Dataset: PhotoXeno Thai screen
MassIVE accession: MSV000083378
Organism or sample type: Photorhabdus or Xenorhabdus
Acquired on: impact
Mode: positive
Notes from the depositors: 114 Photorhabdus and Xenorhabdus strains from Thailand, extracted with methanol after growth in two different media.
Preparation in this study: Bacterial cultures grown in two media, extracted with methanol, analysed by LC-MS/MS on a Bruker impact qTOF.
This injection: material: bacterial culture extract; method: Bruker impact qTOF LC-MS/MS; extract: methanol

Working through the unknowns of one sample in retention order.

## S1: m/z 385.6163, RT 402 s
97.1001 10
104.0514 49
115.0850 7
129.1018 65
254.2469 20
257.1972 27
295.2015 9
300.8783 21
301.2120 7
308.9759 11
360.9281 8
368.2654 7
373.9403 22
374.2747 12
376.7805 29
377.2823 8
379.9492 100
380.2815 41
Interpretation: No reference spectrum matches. Formula: undetermined. Small ions: 115.0850 C5H11N2O+, 97.1001 C7H13+.

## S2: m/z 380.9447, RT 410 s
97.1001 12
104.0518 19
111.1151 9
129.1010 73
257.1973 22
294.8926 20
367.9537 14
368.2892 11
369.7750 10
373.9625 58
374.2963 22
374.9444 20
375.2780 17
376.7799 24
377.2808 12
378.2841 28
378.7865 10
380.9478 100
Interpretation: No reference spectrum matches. Formula: undetermined. Small ions: 111.1151 C8H15+, 97.1001 C7H13+.

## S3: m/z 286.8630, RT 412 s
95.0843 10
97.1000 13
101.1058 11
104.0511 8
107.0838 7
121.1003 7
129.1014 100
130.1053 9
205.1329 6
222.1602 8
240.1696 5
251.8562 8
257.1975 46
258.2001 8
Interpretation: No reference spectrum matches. Formula: undetermined.

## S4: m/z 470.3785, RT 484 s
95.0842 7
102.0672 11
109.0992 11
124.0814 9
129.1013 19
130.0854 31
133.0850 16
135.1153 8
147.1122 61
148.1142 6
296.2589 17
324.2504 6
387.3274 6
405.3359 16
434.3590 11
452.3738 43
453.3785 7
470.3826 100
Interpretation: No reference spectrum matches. Formula: undetermined. Neutral losses: 2 H2O to 434.3590.

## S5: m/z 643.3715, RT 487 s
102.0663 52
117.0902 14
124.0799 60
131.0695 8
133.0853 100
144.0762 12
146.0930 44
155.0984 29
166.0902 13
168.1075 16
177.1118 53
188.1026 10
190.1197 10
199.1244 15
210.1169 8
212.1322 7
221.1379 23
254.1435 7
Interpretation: C33H51N6O7+; most likely C33H50N6O7 as [M+H]+. No structure assigned. A better scan would help confirm this.
Assigned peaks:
m/z 254.1435 C7H20N5O5+
m/z 212.1322 C5H18N5O4+
m/z 210.1169 C5H16N5O4+
m/z 188.1026 C7H14N3O3+
m/z 144.0762 C5H10N3O2+
m/z 131.0695 C6H11O3+
m/z 117.0902 C6H13O2+
m/z 102.0663 C3H8N3O+

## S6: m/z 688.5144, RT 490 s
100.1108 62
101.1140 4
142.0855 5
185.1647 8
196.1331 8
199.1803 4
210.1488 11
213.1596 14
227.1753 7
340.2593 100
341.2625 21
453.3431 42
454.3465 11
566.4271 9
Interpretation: C38H67N6O5+; most likely C38H66N6O5 as [M+H]+. No structure assigned. What was isolated is the M+1 isotope of that ion.

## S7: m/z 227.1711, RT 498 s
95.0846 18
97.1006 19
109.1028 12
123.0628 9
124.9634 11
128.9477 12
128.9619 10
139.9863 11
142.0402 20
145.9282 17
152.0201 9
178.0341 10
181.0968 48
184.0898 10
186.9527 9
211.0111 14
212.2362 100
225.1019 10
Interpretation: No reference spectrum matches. Formula: undetermined.

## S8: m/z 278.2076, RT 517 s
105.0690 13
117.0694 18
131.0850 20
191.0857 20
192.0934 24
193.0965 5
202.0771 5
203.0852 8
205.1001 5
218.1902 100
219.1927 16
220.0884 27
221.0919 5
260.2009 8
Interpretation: Best ion formula, uncertain: C17H28NO2+.
Assigned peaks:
m/z 260.2009 C17H26NO+
m/z 218.1902 C15H24N+
m/z 131.0850 C10H11+
m/z 117.0694 C9H9+
m/z 105.0690 C8H9+

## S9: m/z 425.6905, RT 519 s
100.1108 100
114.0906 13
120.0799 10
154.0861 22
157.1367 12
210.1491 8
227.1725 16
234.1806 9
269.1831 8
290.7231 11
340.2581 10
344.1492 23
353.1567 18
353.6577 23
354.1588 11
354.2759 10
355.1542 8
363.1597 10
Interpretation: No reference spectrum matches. Formula: undetermined. Small ions: 100.1108 C6H14N+.

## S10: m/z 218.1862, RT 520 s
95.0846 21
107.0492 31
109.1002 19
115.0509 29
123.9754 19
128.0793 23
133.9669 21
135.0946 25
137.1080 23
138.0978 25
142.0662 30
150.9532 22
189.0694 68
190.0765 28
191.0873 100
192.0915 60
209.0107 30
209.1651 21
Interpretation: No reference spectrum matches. Formula: undetermined.

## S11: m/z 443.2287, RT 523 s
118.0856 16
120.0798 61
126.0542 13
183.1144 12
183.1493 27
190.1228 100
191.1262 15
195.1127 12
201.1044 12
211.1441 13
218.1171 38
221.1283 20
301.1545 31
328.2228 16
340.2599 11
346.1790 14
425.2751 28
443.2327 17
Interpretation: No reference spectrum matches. Formula: undetermined. Small ions: 118.0856 C5H12NO2+.

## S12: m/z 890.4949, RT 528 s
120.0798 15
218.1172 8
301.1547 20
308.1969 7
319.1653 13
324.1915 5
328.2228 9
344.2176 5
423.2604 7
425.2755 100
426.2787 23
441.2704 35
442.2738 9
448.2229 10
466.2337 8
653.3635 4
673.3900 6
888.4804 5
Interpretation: C47H68N7O10+; most likely C47H67N7O10 as [M+H]+. No structure assigned. Class: Peptidomimetics.
Assigned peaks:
m/z 218.1172 C13H16NO2+
m/z 120.0798 C8H10N+

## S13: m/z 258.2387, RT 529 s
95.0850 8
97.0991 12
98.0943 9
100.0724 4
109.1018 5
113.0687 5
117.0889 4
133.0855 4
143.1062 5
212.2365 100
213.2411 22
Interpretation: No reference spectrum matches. Candidate ion formulas, none certain: C15H32NO2+ 0.36. Small ions: 98.0943 C6H12N+, 97.0991 C7H13+.

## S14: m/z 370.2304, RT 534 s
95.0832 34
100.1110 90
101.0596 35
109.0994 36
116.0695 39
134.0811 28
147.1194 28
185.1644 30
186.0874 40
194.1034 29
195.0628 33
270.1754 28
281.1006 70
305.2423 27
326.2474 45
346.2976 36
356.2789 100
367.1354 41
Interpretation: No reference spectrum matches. Formula: undetermined. Small ions: 116.0695 C5H10NO2+, 100.1110 C6H14N+.

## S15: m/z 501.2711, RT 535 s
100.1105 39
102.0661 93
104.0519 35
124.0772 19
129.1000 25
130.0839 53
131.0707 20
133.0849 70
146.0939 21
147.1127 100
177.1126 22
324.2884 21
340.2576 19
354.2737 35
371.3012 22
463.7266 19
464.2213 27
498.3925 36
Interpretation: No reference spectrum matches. Formula: undetermined. Small ions: 100.1105 C6H14N+.
